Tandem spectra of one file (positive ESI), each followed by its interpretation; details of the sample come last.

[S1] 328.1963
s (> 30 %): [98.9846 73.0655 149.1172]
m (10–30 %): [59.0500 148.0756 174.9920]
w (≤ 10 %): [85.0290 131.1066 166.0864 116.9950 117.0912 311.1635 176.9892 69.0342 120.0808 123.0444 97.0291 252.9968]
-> Likely formula C13H26O8 ([M+NH4]+, ion C13H30NO8+). Energy setting: 27.5.
Peak formulas, by exact mass: 166.0864: C9H12NO2+; 149.1172: C7H17O3+; 131.1066: C7H15O2+; 117.0912: C6H13O2+; 85.0290: C4H5O2+; 73.0655: C4H9O+; 69.0342: C4H5O+; 59.0500: C3H7O+

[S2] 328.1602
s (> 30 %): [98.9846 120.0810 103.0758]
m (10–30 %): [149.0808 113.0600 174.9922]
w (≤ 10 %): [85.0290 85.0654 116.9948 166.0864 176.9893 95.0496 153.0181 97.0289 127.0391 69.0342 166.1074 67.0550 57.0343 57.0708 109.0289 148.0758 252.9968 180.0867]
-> Composition C12H26NO9+; not identified further. Much of the strong signal is not assigned to this ion. Energy setting: 27.5.

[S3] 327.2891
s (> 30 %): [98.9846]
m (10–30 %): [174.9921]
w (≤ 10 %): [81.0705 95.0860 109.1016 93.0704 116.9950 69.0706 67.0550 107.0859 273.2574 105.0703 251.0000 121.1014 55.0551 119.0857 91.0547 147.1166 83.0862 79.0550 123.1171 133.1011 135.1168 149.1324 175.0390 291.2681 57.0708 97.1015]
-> Likely formula C20H38O3 ([M+H]+, ion C20H39O3+). Much of the strong signal is not assigned to this ion. Energy setting: 27.5.

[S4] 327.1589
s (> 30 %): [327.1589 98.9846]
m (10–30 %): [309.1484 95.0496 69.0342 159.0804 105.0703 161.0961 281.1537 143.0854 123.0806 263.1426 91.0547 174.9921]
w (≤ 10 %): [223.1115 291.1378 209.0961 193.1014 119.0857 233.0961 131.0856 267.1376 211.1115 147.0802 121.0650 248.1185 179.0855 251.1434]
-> Composition C20H23O4+; not identified further. Energy setting: 27.5.
Peak formulas, by exact mass: 327.1589: C20H23O4+ precursor; 309.1484: C20H21O3+ (H2O lost); 291.1378: C20H19O2+ (2 H2O lost); 281.1537: C19H21O2+ (CH2O2 lost); 267.1376: C18H19O2+ (C2H4O2 lost); 263.1426: C19H19O+ (CH2O2 + H2O lost); 251.1434: C18H19O+ (C2H4O3 lost); 233.0961: C17H13O+ (C3H10O3 lost); 223.1115: C16H15O+; 211.1115: C15H15O+; 209.0961: C15H13O+; 193.1014: C15H13+; 179.0855: C14H11+; 161.0961: C11H13O+; 159.0804: C11H11O+; 147.0802: C10H11O+; 143.0854: C11H11+; 131.0856: C10H11+; 123.0806: C8H11O+; 121.0650: C8H9O+; 119.0857: C9H11+; 105.0703: C8H9+; 95.0496: C6H7O+; 91.0547: C7H7+; 69.0342: C4H5O+

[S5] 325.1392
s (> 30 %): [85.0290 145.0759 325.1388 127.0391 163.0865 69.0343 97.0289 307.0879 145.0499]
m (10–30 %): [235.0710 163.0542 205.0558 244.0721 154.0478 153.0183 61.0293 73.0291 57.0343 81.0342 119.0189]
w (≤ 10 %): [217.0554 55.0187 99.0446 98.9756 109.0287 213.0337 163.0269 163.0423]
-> Ion formula probably C15H21N2O6+. Energy setting: 27.5.
Peak formulas, by exact mass: 325.1388: C15H21N2O6+ precursor; 235.0710: C11H11N2O4+ (C4H10O2 lost); 163.0865: C9H11N2O+; 163.0542: C13H7+; 153.0183: C7H5O4+; 145.0759: C9H9N2+; 145.0499: C6H9O4+; 127.0391: C6H7O3+; 109.0287: C6H5O2+; 99.0446: C5H7O2+; 97.0289: C5H5O2+; 85.0290: C4H5O2+; 81.0342: C5H5O+; 73.0291: C3H5O2+; 69.0343: C4H5O+; 61.0293: C2H5O2+; 57.0343: C3H5O+; 55.0187: C3H3O+

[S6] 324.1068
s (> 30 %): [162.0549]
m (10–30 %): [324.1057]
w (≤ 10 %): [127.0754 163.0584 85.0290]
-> Likely formula C15H17NO7 ([M+H]+, ion C15H18NO7+). Energy setting: 27.5.
Peak formulas, by exact mass: 324.1057: C15H18NO7+ precursor; 162.0549: C9H8NO2+

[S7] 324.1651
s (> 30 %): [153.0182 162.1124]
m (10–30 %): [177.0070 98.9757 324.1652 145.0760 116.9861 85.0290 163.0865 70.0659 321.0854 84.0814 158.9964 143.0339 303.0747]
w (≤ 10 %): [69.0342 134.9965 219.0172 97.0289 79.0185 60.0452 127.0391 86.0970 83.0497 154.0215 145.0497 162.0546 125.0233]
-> Precursor loses C6H10O5 to 162.1124. Small ions: 162.1124 C7H16NO3+, 145.0760 C9H9N2+, 145.0497 C6H9O4+, 97.0289 C5H5O2+, 86.0970 C5H12N+, 85.0290 C4H5O2+, 84.0814 C5H10N+, 83.0497 C5H7O+, 79.0185 C5H3O+. No confident formula. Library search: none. Energy setting: 27.5.

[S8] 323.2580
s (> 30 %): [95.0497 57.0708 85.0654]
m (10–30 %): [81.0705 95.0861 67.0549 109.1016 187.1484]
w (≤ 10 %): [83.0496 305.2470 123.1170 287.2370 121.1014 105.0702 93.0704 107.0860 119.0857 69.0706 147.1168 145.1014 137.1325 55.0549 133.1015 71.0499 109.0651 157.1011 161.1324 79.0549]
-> Likely formula C20H34O3 ([M+H]+, ion C20H35O3+). Energy setting: 27.5.
Peak formulas, by exact mass: 305.2470: C20H33O2+ (H2O lost); 287.2370: C20H31O+ (2 H2O lost); 161.1324: C12H17+; 157.1011: C12H13+; 147.1168: C11H15+; 145.1014: C11H13+; 137.1325: C10H17+; 133.1015: C10H13+; 123.1170: C9H15+; 121.1014: C9H13+; 119.0857: C9H11+; 109.1016: C8H13+; 109.0651: C7H9O+; 107.0860: C8H11+; 105.0702: C8H9+; 95.0861: C7H11+; 95.0497: C6H7O+; 93.0704: C7H9+; 85.0654: C5H9O+; 83.0496: C5H7O+; 81.0705: C6H9+; 79.0549: C6H7+; 71.0499: C4H7O+; 69.0706: C5H9+; 67.0549: C5H7+; 57.0708: C4H9+; 55.0549: C4H7+

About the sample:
Organism listed for the study: Vernicia fordii
MS platform: Q Exactive
Study: Reference metabolome of Vernicia fordii, several tissues, redundant spectra removed
